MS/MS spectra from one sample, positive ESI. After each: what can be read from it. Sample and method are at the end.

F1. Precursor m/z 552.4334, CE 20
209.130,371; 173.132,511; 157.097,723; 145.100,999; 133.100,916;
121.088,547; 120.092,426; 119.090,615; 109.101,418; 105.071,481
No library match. No formula scored well. Fragments with one fitting formula: 109.101 C8H13+, 105.071 C8H9+. Elutes at 321 s.

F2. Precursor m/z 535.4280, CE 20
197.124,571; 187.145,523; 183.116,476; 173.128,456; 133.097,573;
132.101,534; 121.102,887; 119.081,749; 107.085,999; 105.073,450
Ion formula probably C40H55+. This scan alone may not settle the call. Much of the strong signal is not assigned to this ion. Elutes at 323 s.

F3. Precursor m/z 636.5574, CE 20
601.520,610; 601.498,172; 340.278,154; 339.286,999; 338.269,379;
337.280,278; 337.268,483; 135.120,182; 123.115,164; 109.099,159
Ion formula probably C39H74NO5+. Estimated probability 0.87. Elutes at 312 s.
Assigned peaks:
  338.269 C20H36NO3+
  339.286 C21H39O3+
  601.520 C39H69O4+ (H2O + NH3 lost)

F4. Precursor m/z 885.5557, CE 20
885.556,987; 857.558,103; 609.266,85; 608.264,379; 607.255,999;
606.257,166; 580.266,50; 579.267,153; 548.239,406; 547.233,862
Ion C55H73N4O6+, likely [M+H]+ of C55H72N4O6; structure open. Estimated probability 0.89. Elutes at 312 s.
Structure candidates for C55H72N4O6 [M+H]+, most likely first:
  C=CC1=C(C)C2=NC1=CC1=NC(=C(CC)C1=CO)C=c1[nH]c3c(c1C)C(=O)C(C(=O)OC)C=3C1=NC(=C2)C(C)C1CCC(=O)OCC=C(C)CCCC(C)CCCC(C)CCCC(C)C (30%)
  C=CC1=C(C)C2=NC1=CC1=NC(=CC3=NC4=C(C5=NC(=C2)C(C)C5CCC(=O)OCC=C(C)CCCC(C)CCCC(C)CCCC(C)C)C(O)(C(=O)OC)C(=O)C4=C3C)C(CC)=C1C (7%)
  C=CC1=C2C=C3N=C(C=c4[nH]c5c(c4C)C(=O)C(C(=O)OC)C=5C4=NC(=CC(=N2)C1=CO)C(C)C4CCC(=O)OCC=C(C)CCCC(C)CCCC(C)CCCC(C)C)C(CC)=C3C (4%)
  something else (59%)
Assigned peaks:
  547.233 C33H31N4O4+
  548.239 C35H34NO5+
  580.266 C36H38NO6+
  606.257 C36H36N3O6+
  607.255 C35H35N4O6+
  857.558 C54H73N4O5+ (CO lost)
  885.556 C55H73N4O6+ precursor

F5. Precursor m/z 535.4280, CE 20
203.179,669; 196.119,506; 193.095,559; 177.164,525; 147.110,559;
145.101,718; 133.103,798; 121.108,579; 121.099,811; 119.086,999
Ion formula probably C40H55+. This scan alone may not settle the call. Much of the strong signal is not assigned to this ion. Elutes at 324 s.

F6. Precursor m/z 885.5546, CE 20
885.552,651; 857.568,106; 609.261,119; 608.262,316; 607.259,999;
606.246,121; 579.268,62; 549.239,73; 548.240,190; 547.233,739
Ion C55H73N4O6+, likely [M+H]+ of C55H72N4O6; structure open. Class: Tetrapyrroles and derivatives. Estimated probability 0.90. Elutes at 313 s.
Structure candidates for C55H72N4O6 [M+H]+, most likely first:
  C=CC1=C(C)C2=NC1=CC1=NC(=C(CC)C1=CO)C=c1[nH]c3c(c1C)C(=O)C(C(=O)OC)C=3C1=NC(=C2)C(C)C1CCC(=O)OCC=C(C)CCCC(C)CCCC(C)CCCC(C)C (30%)
  C=CC1=C(C)C2=NC1=CC1=NC(=CC3=NC4=C(C5=NC(=C2)C(C)C5CCC(=O)OCC=C(C)CCCC(C)CCCC(C)CCCC(C)C)C(O)(C(=O)OC)C(=O)C4=C3C)C(CC)=C1C (7%)
  C=CC1=C2C=C3N=C(C=c4[nH]c5c(c4C)C(=O)C(C(=O)OC)C=5C4=NC(=CC(=N2)C1=CO)C(C)C4CCC(=O)OCC=C(C)CCCC(C)CCCC(C)CCCC(C)C)C(CC)=C3C (4%)
  something else (59%)
Assigned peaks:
  547.233 C33H31N4O4+
  548.240 C35H34NO5+
  549.239 C34H33N2O5+
  607.259 C35H35N4O6+
  885.552 C55H73N4O6+ precursor

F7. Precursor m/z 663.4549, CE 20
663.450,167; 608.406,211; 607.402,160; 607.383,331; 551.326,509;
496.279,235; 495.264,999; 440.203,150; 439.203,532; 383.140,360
[M+H]+ of C42H63O4P, probably Tris(2,4-di-tert-butylphenyl)phosphate, CC(C)(C)c1ccc(OP(=O)(Oc2ccc(C(C)(C)C)cc2C(C)(C)C)Oc2ccc(C(C)(C)C)cc2C(C)(C)C)c(C(C)(C)C)c1. Estimated probability 0.83. Elutes at 304 s.
Structure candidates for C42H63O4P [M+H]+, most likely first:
  Tris(2,4-di-tert-butylphenyl)phosphate, CC(C)(C)c1ccc(OP(=O)(Oc2ccc(C(C)(C)C)cc2C(C)(C)C)Oc2ccc(C(C)(C)C)cc2C(C)(C)C)c(C(C)(C)C)c1 (83%)
  something else (17%)
Assigned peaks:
  383.140 C22H24O4P+
  439.203 C26H32O4P+
  495.264 C30H40O4P+
  551.326 C34H48O4P+
  663.450 C42H64O4P+ precursor

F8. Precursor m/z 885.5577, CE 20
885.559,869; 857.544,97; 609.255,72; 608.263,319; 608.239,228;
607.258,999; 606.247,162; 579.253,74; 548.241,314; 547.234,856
Ion C55H73N4O6+, likely [M+H]+ of C55H72N4O6; structure open. This scan alone may not settle the call. Estimated probability 0.83. Elutes at 310 s.
Structure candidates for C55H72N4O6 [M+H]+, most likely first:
  C=CC1=C(C)C2=NC1=CC1=NC(=C(CC)C1=CO)C=c1[nH]c3c(c1C)C(=O)C(C(=O)OC)C=3C1=NC(=C2)C(C)C1CCC(=O)OCC=C(C)CCCC(C)CCCC(C)CCCC(C)C (30%)
  C=CC1=C(C)C2=NC1=CC1=NC(=CC3=NC4=C(C5=NC(=C2)C(C)C5CCC(=O)OCC=C(C)CCCC(C)CCCC(C)CCCC(C)C)C(O)(C(=O)OC)C(=O)C4=C3C)C(CC)=C1C (6%)
  C=CC1=C2C=C3N=C(C=c4[nH]c5c(c4C)C(=O)C(C(=O)OC)C=5C4=NC(=CC(=N2)C1=CO)C(C)C4CCC(=O)OCC=C(C)CCCC(C)CCCC(C)CCCC(C)C)C(CC)=C3C (3%)
  something else (61%)
Assigned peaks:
  547.234 C33H31N4O4+
  548.241 C35H34NO5+
  579.253 C35H35N2O6+
  607.258 C35H35N4O6+
  885.559 C55H73N4O6+ precursor

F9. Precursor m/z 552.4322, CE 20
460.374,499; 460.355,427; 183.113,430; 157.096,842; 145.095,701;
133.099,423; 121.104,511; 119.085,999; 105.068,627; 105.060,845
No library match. No formula scored well. Elutes at 323 s.

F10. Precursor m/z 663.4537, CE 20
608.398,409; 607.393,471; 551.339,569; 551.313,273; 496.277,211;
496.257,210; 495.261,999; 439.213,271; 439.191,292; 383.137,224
Ion formula probably C42H64O4P+. This scan alone may not settle the call. Elutes at 308 s.

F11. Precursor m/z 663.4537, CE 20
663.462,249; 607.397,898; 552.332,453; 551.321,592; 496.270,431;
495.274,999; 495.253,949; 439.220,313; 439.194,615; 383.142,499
The ion is C42H64O4P+. This scan alone may not settle the call. Much of the strong signal is not assigned to this ion. Elutes at 308 s.

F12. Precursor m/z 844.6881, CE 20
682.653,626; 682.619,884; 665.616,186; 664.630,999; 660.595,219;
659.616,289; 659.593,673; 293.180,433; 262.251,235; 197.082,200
The ion is C48H94NO10+. Class: Sphingolipids. This scan alone may not settle the call. Estimated probability 0.95. Elutes at 324 s.
Assigned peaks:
  197.082 C10H13O4+
  659.616 C40H83O6+
  682.619 C45H80NO3+
  682.653 C46H84NO2+

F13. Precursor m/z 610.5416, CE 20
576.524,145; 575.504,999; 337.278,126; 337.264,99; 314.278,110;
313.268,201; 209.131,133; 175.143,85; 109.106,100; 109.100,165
Ion formula probably C37H72NO5+. Elutes at 312 s.
Assigned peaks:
  109.100 C8H13+
  209.131 C16H17+
  575.504 C37H67O4+ (H2O + NH3 lost)

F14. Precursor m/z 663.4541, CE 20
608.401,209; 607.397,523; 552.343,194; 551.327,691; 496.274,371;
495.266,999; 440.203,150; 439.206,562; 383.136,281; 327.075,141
[M+H]+ of C42H63O4P, probably Tris(2,4-di-tert-butylphenyl)phosphate, CC(C)(C)c1ccc(OP(=O)(Oc2ccc(C(C)(C)C)cc2C(C)(C)C)Oc2ccc(C(C)(C)C)cc2C(C)(C)C)c(C(C)(C)C)c1. Estimated probability 0.81. Elutes at 307 s.
Structure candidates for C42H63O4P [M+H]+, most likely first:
  Tris(2,4-di-tert-butylphenyl)phosphate, CC(C)(C)c1ccc(OP(=O)(Oc2ccc(C(C)(C)C)cc2C(C)(C)C)Oc2ccc(C(C)(C)C)cc2C(C)(C)C)c(C(C)(C)C)c1 (81%)
  something else (19%)
Assigned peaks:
  439.206 C26H32O4P+
  495.266 C30H40O4P+
  551.327 C34H48O4P+

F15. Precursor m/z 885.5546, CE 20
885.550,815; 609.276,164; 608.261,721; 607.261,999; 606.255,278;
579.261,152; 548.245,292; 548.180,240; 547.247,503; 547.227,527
Ion C55H73N4O6+, likely [M+H]+ of C55H72N4O6; structure open. Estimated probability 0.83. Elutes at 314 s.
Structure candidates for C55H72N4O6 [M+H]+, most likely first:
  C=CC1=C(C)C2=NC1=CC1=NC(=C(CC)C1=CO)C=c1[nH]c3c(c1C)C(=O)C(C(=O)OC)C=3C1=NC(=C2)C(C)C1CCC(=O)OCC=C(C)CCCC(C)CCCC(C)CCCC(C)C (30%)
  C=CC1=C(C)C2=NC1=CC1=NC(=CC3=NC4=C(C5=NC(=C2)C(C)C5CCC(=O)OCC=C(C)CCCC(C)CCCC(C)CCCC(C)C)C(O)(C(=O)OC)C(=O)C4=C3C)C(CC)=C1C (7%)
  C=CC1=C2C=C3N=C(C=c4[nH]c5c(c4C)C(=O)C(C(=O)OC)C=5C4=NC(=CC(=N2)C1=CO)C(C)C4CCC(=O)OCC=C(C)CCCC(C)CCCC(C)CCCC(C)C)C(CC)=C3C (4%)
  something else (59%)
Assigned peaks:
  547.227 C34H31N2O5+
  547.247 C36H35O5+
  548.180 C32H26N3O6+
  548.245 C35H34NO5+
  579.261 C34H35N4O5+
  606.255 C36H36N3O6+
  885.550 C55H73N4O6+ precursor

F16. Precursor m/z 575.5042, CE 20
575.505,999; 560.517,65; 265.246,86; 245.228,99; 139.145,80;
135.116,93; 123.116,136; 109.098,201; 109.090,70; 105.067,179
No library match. No formula scored well. Elutes at 310 s.

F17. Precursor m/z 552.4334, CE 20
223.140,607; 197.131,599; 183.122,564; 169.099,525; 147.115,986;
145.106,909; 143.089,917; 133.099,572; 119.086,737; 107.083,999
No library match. No formula scored well. Fragments with one fitting formula: 119.086 C9H11+. Elutes at 320 s.

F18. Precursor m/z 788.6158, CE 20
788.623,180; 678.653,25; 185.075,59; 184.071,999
The ion is C44H87NO8P+. This scan alone may not settle the call. Elutes at 299 s.

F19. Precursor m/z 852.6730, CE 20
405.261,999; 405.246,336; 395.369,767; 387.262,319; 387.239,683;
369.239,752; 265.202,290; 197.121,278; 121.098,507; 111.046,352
The ion is C53H90NO7+. This scan alone may not settle the call. Estimated probability 0.92. Elutes at 324 s.
Assigned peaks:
  265.202 C13H29O5+
  387.239 C20H35O7+
  395.369 C29H47+

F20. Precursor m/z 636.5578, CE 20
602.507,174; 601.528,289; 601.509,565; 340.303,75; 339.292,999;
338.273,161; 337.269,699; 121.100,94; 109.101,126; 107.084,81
The ion is C39H74NO5+. This scan alone may not settle the call. Elutes at 310 s.

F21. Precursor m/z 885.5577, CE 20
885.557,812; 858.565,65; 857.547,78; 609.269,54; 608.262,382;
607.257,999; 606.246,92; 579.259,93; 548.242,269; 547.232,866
Ion C55H73N4O6+, likely [M+H]+ of C55H72N4O6; structure open. Estimated probability 0.89. Elutes at 311 s.
Structure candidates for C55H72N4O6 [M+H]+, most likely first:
  C=CC1=C(C)C2=NC1=CC1=NC(=C(CC)C1=CO)C=c1[nH]c3c(c1C)C(=O)C(C(=O)OC)C=3C1=NC(=C2)C(C)C1CCC(=O)OCC=C(C)CCCC(C)CCCC(C)CCCC(C)C (30%)
  C=CC1=C(C)C2=NC1=CC1=NC(=CC3=NC4=C(C5=NC(=C2)C(C)C5CCC(=O)OCC=C(C)CCCC(C)CCCC(C)CCCC(C)C)C(O)(C(=O)OC)C(=O)C4=C3C)C(CC)=C1C (7%)
  C=CC1=C2C=C3N=C(C=c4[nH]c5c(c4C)C(=O)C(C(=O)OC)C=5C4=NC(=CC(=N2)C1=CO)C(C)C4CCC(=O)OCC=C(C)CCCC(C)CCCC(C)CCCC(C)C)C(CC)=C3C (4%)
  something else (59%)
Assigned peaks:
  547.232 C33H31N4O4+
  548.242 C35H34NO5+
  579.259 C34H35N4O5+
  607.257 C35H35N4O6+
  609.269 C35H37N4O6+
  885.557 C55H73N4O6+ precursor

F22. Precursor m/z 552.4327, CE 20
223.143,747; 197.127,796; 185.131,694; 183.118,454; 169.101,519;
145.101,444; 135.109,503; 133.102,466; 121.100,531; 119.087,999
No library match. No formula scored well. Fragments with one fitting formula: 145.101 C11H13+, 133.102 C10H13+. Elutes at 323 s.

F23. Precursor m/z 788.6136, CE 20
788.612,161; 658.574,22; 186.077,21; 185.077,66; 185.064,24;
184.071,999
The ion is C44H87NO8P+. This scan alone may not settle the call. Elutes at 302 s.

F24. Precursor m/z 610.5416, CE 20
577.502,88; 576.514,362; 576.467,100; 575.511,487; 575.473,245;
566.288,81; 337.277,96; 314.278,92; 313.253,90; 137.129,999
The ion is C37H72NO5+. This scan alone may not settle the call. Much of the strong signal is not assigned to this ion. Elutes at 312 s.

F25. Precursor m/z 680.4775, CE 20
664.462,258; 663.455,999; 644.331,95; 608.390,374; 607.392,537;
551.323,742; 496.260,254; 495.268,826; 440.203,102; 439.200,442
Ion formula probably C42H67NO4P+. Estimated probability 0.86. Elutes at 306 s.
Assigned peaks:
  439.200 C26H32O4P+
  495.268 C30H40O4P+
  496.260 C29H39NO4P+
  607.392 C38H56O4P+ (C4H11N lost)
  608.390 C37H55NO4P+ (C5H12 lost)
  663.455 C42H64O4P+ (NH3 lost)

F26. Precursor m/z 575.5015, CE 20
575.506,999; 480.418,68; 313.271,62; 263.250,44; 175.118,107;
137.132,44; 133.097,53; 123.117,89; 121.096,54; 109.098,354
Ion formula probably C37H67O4+. This ion alone may not settle the call. Elutes at 309 s.

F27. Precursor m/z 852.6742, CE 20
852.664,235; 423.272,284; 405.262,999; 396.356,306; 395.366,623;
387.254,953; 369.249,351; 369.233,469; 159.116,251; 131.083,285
The ion is C53H90NO7+. This scan alone may not settle the call. Estimated probability 0.92. Elutes at 322 s.
Assigned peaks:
  159.116 C12H15+
  387.254 C24H35O4+
  395.366 C29H47+
  405.262 C24H37O5+
  852.664 C53H90NO7+ precursor

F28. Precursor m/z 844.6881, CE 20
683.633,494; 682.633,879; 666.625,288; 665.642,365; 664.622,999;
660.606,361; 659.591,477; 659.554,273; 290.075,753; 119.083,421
Tentatively the lipid HexCer 42:1;O4 (C48H93NO10, [M+H]+). This scan alone may not settle the call. Estimated probability 0.69. Elutes at 324 s.
Assigned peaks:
  664.622 C42H82NO4+
  665.642 C43H85O4+
  682.633 C42H84NO5+
  683.633 C46H83O3+

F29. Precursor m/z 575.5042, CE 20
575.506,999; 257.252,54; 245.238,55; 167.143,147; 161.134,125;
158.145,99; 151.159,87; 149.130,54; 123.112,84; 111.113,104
Ion formula probably C37H67O4+. This scan alone may not settle the call. Elutes at 311 s.

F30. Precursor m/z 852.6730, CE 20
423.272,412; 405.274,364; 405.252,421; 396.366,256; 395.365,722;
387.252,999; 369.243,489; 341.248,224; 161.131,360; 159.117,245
Ion formula probably C53H90NO7+. This scan alone may not settle the call. Estimated probability 0.81. Elutes at 323 s.
Assigned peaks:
  159.117 C12H15+
  341.248 C23H33O2+
  369.243 C24H33O3+
  387.252 C24H35O4+
  395.365 C29H47+
  423.272 C24H39O6+

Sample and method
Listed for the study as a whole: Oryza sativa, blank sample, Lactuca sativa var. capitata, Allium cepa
MS platform: Waters Xevo G2 Q-Tof
Sample: tissue: leaf, stem; cultivar: Lennon; organism: Cucumis melo var. cantalupo
Title: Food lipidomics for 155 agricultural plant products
